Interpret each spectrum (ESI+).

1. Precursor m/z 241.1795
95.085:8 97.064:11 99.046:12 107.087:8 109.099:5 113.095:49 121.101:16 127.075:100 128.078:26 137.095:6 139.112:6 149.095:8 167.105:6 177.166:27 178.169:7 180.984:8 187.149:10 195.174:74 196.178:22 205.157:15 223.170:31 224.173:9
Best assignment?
Likely formula C14H24O3 ([M+H]+, ion C14H25O3+). Estimated probability 0.76. It comes off at 221 s.
Fragment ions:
  223.170 = C14H23O2+ (loss of H2O)
  205.157 = C14H21O+ (loss of 2 H2O)
  195.174 = C13H23O+ (loss of CH2O2)
  167.105 = C10H15O2+ (loss of C4H10O)
  139.112 = C9H15O+
  127.075 = C7H11O2+
  121.101 = C9H13+
  113.095 = C7H13O+
  97.064 = C6H9O+
  95.085 = C7H11+

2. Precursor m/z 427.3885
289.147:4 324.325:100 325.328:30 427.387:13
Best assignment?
Ion formula probably C25H51N2O3+. Estimated probability 0.88. It comes off at 383 s.
Fragment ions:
  427.387 = C25H51N2O3+ precursor
  324.325 = C21H42NO+
Possible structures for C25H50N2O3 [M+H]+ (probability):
  carboxymethyl-dimethyl-[3-(octadecanoylamino)propyl]azanium, CCCCCCCCCCCCCCCCCC(=O)NCCC[N+](C)(C)CC(=O)[O-] 0.42
  CC(C)CCCCCCCCCCCCCCC(=O)NCCC[N+](C)(C)CC(=O)[O-] 0.06
  not listed 0.52

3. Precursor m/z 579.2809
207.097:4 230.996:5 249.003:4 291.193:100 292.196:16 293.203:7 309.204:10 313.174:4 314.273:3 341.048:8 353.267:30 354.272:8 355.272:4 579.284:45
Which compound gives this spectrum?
A weak lead: SQMG 16:0, C25H48O11S, [M+Na]+. A better scan would help confirm this. Estimated probability 0.69. It comes off at 301 s.
Fragment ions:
  579.284 = C25H48NaO11S+ precursor
  291.193 = C16H28NaO3+
  230.996 = C8H7O6S+

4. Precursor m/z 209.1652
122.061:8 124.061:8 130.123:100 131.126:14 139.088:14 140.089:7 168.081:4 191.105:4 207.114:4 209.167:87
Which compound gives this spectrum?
Small ions: 130.123 C7H16NO+, 122.061 C7H8NO+. Ranked ion formulas (unconfirmed): C12H21N2O+ (score 0.36, explains 40%). It comes off at 165 s.

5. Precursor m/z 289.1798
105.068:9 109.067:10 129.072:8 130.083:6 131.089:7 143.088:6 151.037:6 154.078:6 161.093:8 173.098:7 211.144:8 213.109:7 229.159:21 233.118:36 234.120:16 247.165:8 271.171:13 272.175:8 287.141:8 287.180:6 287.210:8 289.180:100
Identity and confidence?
Composition C18H25O3+; not identified further. It comes off at 174 s.

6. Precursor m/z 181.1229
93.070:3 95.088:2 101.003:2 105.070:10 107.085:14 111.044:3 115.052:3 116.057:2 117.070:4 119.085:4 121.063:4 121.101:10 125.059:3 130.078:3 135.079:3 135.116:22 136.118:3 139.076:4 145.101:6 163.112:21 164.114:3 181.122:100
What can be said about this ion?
[M+H]+ of C11H16O2, probably Dihydroactinidiolide, CC1(C)CCCC2(C)OC(=O)C=C12. Class: Benzofurans. Estimated probability 0.80. It comes off at 195 s.
Fragment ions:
  181.122 = C11H17O2+ precursor
  163.112 = C11H15O+ (loss of H2O)
  145.101 = C11H13+ (loss of 2 H2O)
  139.076 = C8H11O2+ (loss of C3H6)
  135.116 = C10H15+ (loss of CH2O2)
  135.079 = C9H11O+ (loss of C2H6O)
  130.078 = C10H10+•
  125.059 = C7H9O2+ (loss of C4H8)
  121.101 = C9H13+ (loss of C2H4O2)
  119.085 = C9H11+ (loss of C2H6O2)
  117.070 = C9H9+ (loss of C2H8O2)
  111.044 = C6H7O2+ (loss of C5H10)
  107.085 = C8H11+ (loss of C3H6O2)
  105.070 = C8H9+ (loss of C3H8O2)
  93.070 = C7H9+ (loss of C4H8O2)
Possible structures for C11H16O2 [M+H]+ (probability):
  Dihydroactinidiolide, CC1(C)CCCC2(C)OC(=O)C=C12 0.80
  not listed 0.20

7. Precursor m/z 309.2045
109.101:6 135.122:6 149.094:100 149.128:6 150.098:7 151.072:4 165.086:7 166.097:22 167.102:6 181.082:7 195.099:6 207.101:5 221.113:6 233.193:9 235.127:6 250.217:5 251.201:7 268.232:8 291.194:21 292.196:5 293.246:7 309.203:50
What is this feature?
Neutral losses: H2O to 291.194. Small ions: 149.128 C6H17N2O2+, 109.101 C8H13+. Ranked ion formulas (unconfirmed): C14H25N6O2+ (score 0.45, explains 59%). It comes off at 292 s.

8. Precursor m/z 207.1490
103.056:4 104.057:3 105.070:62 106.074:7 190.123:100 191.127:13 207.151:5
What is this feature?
Tentatively 4-amino-N-(2-phenylethyl)butanamide, NCCCC(=O)NCCc1ccccc1 (C12H18N2O, [M+H]+). Estimated probability 0.68. It comes off at 97 s.
Fragment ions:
  207.151 = C12H19N2O+ precursor
  190.123 = C12H16NO+ (loss of NH3)
  105.070 = C8H9+
Possible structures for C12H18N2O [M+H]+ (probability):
  4-amino-N-(2-phenylethyl)butanamide, NCCCC(=O)NCCc1ccccc1 0.68
  not listed 0.32

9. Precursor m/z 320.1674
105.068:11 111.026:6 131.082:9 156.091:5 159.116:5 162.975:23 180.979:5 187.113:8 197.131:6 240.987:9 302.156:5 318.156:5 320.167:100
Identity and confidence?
Ion formula probably C18H26NO2S+. A better scan would help confirm this. It comes off at 184 s.

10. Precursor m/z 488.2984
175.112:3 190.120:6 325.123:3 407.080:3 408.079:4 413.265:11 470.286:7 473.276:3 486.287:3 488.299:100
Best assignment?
[M+Na]+ of C26H43NO6; probably glycocholic acid, CC(CCC(=O)NCC(=O)O)C1CCC2C3C(O)CC4CC(O)CCC4(C)C3CC(O)C12C or a near isomer. Estimated probability 0.85. It comes off at 183 s.
Fragment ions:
  488.299 = C26H43NNaO6+ precursor
  473.276 = C25H40NNaO6+•
  470.286 = C26H41NNaO5+ (loss of H2O)
  413.265 = C24H38NaO4+ (loss of C2H5NO2)
  190.120 = C10H17NNaO+
  175.112 = C12H15O+
Possible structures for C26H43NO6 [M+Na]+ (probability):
  glycohyocholic acid, CC(CCC(=O)NCC(=O)O)C1CCC2C3C(O)C(O)C4CC(O)CCC4(C)C3CCC12C 0.27
  CC(CCC(=O)NCC(=O)O)C1CCC2C3(O)CCC4CC(O)CCC4(C)C3CC(O)C12C 0.08
  CC(CCC(=O)NCC(=O)O)C1CCC2C3CC(O)C4CC(O)CCC4(C)C3CC(O)C12C 0.06
  CC(CCC(=O)NCC(=O)O)C1CCC2C3CC(O)C4(O)CC(O)CCC4(C)C3CCC12C 0.06
  glycocholic acid, CC(CCC(=O)NCC(=O)O)C1CCC2C3C(O)CC4CC(O)CCC4(C)C3CC(O)C12C 0.05
  not listed 0.48

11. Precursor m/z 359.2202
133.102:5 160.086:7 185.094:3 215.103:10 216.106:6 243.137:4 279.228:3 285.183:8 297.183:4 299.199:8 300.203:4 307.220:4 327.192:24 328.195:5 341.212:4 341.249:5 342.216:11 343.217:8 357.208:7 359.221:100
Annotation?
Ion formula probably C22H31O4+. A better scan would help confirm this. It comes off at 243 s.

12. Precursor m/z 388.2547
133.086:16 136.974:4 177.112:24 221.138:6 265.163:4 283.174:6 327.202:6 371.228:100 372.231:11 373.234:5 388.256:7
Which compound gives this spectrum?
[M+NH4]+ of C16H34O9, probably Octaethylene glycol, OCCOCCOCCOCCOCCOCCOCCOCCO. Class: Organooxygen compounds. Estimated probability 0.88. It comes off at 158 s.
Fragment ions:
  388.256 = C16H38NO9+ precursor
  371.228 = C16H35O9+ (loss of NH3)
  327.202 = C14H31O8+ from *OCCOCCOCCOCCOCCOCCOCCO
  283.174 = C12H27O7+ from *OCCOCCOCCOCCOCCOCCO
  177.112 = C8H17O4+ from *CCOCCOCCOCCO
  133.086 = C6H13O3+ from *CCOCCOCCO
Possible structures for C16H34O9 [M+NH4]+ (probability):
  Octaethylene glycol, OCCOCCOCCOCCOCCOCCOCCOCCO 0.88
  not listed 0.12

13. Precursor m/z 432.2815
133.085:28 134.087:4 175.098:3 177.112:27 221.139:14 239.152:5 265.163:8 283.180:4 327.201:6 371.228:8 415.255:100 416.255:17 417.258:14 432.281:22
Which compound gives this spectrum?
[M+NH4]+ of C18H38O10, probably Nonaethylene glycol, OCCOCCOCCOCCOCCOCCOCCOCCOCCO. Class: Organooxygen compounds. Estimated probability 0.85. It comes off at 160 s.
Fragment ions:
  432.281 = C18H42NO10+ precursor
  415.255 = C18H39O10+ (loss of NH3)
  371.228 = C16H35O9+ from *OCCOCCOCCOCCOCCOCCOCCOCCO
  327.201 = C14H31O8+ from *OCCOCCOCCOCCOCCOCCOCCO
  221.139 = C10H21O5+ from *CCOCCOCCOCCOCCO
  177.112 = C8H17O4+ from *CCOCCOCCOCCO
  133.085 = C6H13O3+ from *CCOCCOCCO
Possible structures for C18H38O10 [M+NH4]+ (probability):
  Nonaethylene glycol, OCCOCCOCCOCCOCCOCCOCCOCCOCCO 0.85
  not listed 0.15

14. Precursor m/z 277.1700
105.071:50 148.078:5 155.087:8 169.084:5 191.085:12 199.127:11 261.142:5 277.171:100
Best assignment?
Ion formula probably C19H21N2+. Estimated probability 0.89. It comes off at 177 s.
Fragment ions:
  277.171 = C19H21N2+ precursor
  191.085 = C15H11+ (loss of C4H10N2)
  105.071 = C8H9+

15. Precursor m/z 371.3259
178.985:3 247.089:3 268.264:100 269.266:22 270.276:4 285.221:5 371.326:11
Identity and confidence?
Ion formula probably C21H43N2O3+. A better scan would help confirm this. Estimated probability 0.89. It comes off at 226 s.
Fragment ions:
  371.326 = C21H43N2O3+ precursor
  268.264 = C17H34NO+

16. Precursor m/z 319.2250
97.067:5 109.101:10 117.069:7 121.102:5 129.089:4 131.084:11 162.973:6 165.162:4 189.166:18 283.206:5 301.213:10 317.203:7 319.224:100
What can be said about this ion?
Neutral losses: H2O to 301.213. Small ions: 121.102 C9H13+, 109.101 C8H13+. It comes off at 379 s.

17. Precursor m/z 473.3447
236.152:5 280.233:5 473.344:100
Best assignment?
Likely formula C24H50O7 ([M+Na]+, ion C24H50NaO7+). This ion alone may not settle the call. Estimated probability 0.89. It comes off at 386 s.

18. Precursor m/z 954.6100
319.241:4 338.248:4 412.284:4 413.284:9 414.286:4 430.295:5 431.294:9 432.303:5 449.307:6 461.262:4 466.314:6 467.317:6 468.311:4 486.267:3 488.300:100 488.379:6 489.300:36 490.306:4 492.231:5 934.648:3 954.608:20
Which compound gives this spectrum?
Composition C52H86N2NaO12+; not identified further. What was isolated is the M+1 isotope of that ion. Estimated probability 0.96. It comes off at 183 s.

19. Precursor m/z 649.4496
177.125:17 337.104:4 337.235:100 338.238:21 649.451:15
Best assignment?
Ion formula probably C32H66NaO11+. This ion alone may not settle the call. Estimated probability 0.70. It comes off at 379 s.

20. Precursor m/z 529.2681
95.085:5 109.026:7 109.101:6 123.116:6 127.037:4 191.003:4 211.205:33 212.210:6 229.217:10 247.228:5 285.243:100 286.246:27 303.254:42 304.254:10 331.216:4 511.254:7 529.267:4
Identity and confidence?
A weak lead: SQMG 14:0, C23H44O11S, [M+H]+. Estimated probability 0.65. It comes off at 228 s.
Fragment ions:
  529.267 = C23H45O11S+ precursor
  511.254 = C23H43O10S+ (loss of H2O)
  303.254 = C17H35O4+
  285.243 = C17H33O3+
  247.228 = C14H31O3+
  229.217 = C14H29O2+
  211.205 = C14H27O+
  191.003 = C2H7O10+
  109.101 = C8H13+
  95.085 = C7H11+

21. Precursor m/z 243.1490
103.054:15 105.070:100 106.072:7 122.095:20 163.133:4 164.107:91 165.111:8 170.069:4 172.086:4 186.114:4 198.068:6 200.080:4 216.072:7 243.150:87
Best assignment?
Likely formula C15H18N2O ([M+H]+, ion C15H19N2O+). Estimated probability 0.81. It comes off at 169 s.
Fragment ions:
  243.150 = C15H19N2O+ precursor
  164.107 = C10H14NO+ (loss of C5H5N)
  105.070 = C8H9+
  103.054 = C8H7+

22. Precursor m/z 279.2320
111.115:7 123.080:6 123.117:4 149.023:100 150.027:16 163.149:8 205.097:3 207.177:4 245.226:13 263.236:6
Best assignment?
Ion formula probably C18H31O2+. A better scan would help confirm this. Some main peaks are unassigned, so the spectrum may be mixed. It comes off at 371 s.

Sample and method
Organism: Cyanobacteria
Mass spectrometer: maXis
Study design: A library of fractions from cyanobacterial collections was profiled by LC-MS/MS for natural product discovery on plates 32, 33 and 34. Runs are fractions of different collections plus solvent blanks; no experimental groups are compared.
Dataset: Cyanobacteria Plate 32 33 34
